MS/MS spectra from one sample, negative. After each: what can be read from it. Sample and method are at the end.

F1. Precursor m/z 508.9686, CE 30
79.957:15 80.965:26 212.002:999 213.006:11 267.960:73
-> Reads as inorganic or metal-containing ion. This scan alone may not settle the call. (p = 0.76).

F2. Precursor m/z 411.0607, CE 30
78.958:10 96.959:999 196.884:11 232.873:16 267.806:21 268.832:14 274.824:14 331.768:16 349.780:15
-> Reads as inorganic or metal-containing ion. (p = 0.80).

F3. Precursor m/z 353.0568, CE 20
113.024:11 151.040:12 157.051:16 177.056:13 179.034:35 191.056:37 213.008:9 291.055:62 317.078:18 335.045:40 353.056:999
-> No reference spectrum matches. Formula candidates: C12H17O10S- (score 0.16, explains 91%). Losses from the precursor: H2O to 335.045, HCl to 317.078. Small ions: 113.024 C5H5O3-.

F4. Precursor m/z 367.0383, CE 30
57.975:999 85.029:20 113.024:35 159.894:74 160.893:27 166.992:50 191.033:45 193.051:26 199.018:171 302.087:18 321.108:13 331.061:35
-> Tentatively COC(=O)Cc1cn(C2OC(CO)C(O)C2O)c(=S)[nH]c1=O (C12H16N2O7S, [M+Cl]-). (p = 0.63).
Chance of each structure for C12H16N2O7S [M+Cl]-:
- COC(=O)Cc1cn(C2OC(CO)C(O)C2O)c(=S)[nH]c1=O: 0.63
- COC(=O)Cc1cn(C2OC(CO)C(O)C2O)c(=O)[nH]c1=S: 0.04
- other: 0.33
Annotated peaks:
- m/z 57.975 CNS-
- m/z 191.033 C10H7O4- (C2H9ClN2O3S lost)

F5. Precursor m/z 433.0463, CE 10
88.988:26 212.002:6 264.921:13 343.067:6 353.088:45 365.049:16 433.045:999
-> Reads as inorganic or metal-containing ion. This scan alone may not settle the call. (p = 0.74).

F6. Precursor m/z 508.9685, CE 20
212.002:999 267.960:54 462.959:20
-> Reads as inorganic or metal-containing ion. This scan alone may not settle the call. (p = 0.77).

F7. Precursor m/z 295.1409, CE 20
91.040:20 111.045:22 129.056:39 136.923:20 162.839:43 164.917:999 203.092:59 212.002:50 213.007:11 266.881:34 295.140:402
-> Composition C12H23O8-; not identified further. This scan alone may not settle the call. Some main peaks are unassigned, so the spectrum may be mixed.

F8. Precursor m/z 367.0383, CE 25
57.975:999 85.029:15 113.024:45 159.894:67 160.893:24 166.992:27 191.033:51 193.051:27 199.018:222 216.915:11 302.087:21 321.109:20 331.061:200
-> Tentatively COC(=O)Cc1cn(C2OC(CO)C(O)C2O)c(=S)[nH]c1=O (C12H16N2O7S, [M+Cl]-). (p = 0.63).
Chance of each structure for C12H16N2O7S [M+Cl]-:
- COC(=O)Cc1cn(C2OC(CO)C(O)C2O)c(=S)[nH]c1=O: 0.63
- COC(=O)Cc1cn(C2OC(CO)C(O)C2O)c(=O)[nH]c1=S: 0.04
- other: 0.33
Annotated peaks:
- m/z 57.975 CNS-
- m/z 113.024 C5H5O3-
- m/z 191.033 C10H7O4- (C2H9ClN2O3S lost)
- m/z 331.061 C12H15N2O7S- (HCl lost)

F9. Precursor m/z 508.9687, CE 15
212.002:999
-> Reads as inorganic or metal-containing ion. This scan alone may not settle the call. (p = 0.77).

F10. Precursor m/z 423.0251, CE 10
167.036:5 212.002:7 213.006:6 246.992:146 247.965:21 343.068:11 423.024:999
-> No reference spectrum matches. Formula candidates: C14H17O11P2- (score 0.23, explains 100%). Losses from the precursor: C6H8O6 to 246.992.

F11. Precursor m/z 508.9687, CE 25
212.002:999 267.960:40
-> Reads as inorganic or metal-containing ion. This scan alone may not settle the call. (p = 0.78).

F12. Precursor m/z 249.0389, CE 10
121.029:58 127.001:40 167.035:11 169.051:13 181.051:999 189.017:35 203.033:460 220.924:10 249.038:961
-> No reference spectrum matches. Formula candidates: C13H10FO2S- (score 0.12, explains 96%). Losses from the precursor: CH2O2 to 203.033.

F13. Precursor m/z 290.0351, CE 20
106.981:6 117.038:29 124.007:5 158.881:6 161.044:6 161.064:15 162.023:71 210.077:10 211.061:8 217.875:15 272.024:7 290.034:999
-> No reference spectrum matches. Formula candidates: C10H12NO7S- (score 0.53, explains 68%). Top candidate: [M-H]- of C10H13NO7S. If C10H12NO7S-: fragment formulas: 272.024 C10H10NO6S-, 211.061 C10H11O5-, 210.077 C10H12NO4-, 162.023 C5H8NO3S-, 124.007 C2H6NO3S-, 117.038 C5H9OS-, 106.981 C2H3O3S-. Losses from the precursor: SO3 to 210.077.

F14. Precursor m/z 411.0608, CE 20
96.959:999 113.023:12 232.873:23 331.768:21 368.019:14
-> Reads as inorganic or metal-containing ion. (p = 0.80).

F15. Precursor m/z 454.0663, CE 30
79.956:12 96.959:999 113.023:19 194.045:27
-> Reads as inorganic or metal-containing ion. This scan alone may not settle the call. (p = 0.78).

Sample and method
Species named by the depositors: Homo sapiens
Data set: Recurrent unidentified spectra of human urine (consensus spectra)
